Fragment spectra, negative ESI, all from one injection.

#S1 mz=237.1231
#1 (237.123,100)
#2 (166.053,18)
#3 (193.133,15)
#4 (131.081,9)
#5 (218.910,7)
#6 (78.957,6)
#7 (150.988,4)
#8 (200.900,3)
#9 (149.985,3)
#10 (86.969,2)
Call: Ion formula probably C12H17N2O3-. A better scan would help confirm this. Eluted at 664 s. Collision energy 35.

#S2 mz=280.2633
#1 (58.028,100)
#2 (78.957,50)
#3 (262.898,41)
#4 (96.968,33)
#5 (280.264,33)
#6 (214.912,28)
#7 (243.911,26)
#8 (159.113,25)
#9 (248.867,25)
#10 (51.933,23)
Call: The ion is C18H34NO-. A better scan would help confirm this. Some main peaks are unassigned, so the spectrum may be mixed. Eluted at 675 s. Collision energy 40.

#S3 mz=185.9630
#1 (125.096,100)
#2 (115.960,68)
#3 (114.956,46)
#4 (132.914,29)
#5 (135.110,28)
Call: Likely inorganic or metal-containing ion. A better scan would help confirm this. Eluted at 679 s. Collision energy 35.

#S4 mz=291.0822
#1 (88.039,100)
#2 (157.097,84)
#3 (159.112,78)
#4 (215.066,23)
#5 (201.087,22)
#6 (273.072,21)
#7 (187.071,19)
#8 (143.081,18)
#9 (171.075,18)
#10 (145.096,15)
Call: EDTA, O=C(O)CN(CCN(CC(=O)O)CC(=O)O)CC(=O)O; C10H16N2O8, [M-H]-. No standard was run. Eluted at 682 s. Collision energy 40.

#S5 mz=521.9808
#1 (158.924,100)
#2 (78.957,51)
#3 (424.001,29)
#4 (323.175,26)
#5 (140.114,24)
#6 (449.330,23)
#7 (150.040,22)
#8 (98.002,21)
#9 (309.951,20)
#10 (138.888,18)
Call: The ion is C10H15N5O14P3-. Some main peaks are unassigned, so the spectrum may be mixed. Eluted at 682 s. Collision energy 35.

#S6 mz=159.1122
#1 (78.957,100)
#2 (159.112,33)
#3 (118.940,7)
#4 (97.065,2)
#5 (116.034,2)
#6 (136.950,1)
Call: The ion is C7H15N2O2-. May be an in-source fragment. Some main peaks are unassigned, so the spectrum may be mixed. The spectrum may be mixed. Eluted at 692 s. Collision energy 35.

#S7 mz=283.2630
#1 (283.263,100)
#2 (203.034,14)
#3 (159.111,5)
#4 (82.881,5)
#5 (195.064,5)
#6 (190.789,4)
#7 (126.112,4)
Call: Ion formula probably C18H35O2-. Eluted at 692 s. Collision energy 40.

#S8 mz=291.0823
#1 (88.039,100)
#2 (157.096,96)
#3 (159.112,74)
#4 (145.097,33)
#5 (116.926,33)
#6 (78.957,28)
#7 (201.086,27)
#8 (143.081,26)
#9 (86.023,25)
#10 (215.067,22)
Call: The ion is C10H15N2O8-. Some main peaks are unassigned, so the spectrum may be mixed. Eluted at 707 s. Collision energy 40.

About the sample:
Organism: Mus musculus
Acquired on: Thermo Q Exactive Orbitrap
This injection: health: normal pregnancy (euglycemic); genotype: wild type dam; time: embryonic day 10; treatment: 13C-glucose infusion of dam for 3 hours; material: maternal serum
Project: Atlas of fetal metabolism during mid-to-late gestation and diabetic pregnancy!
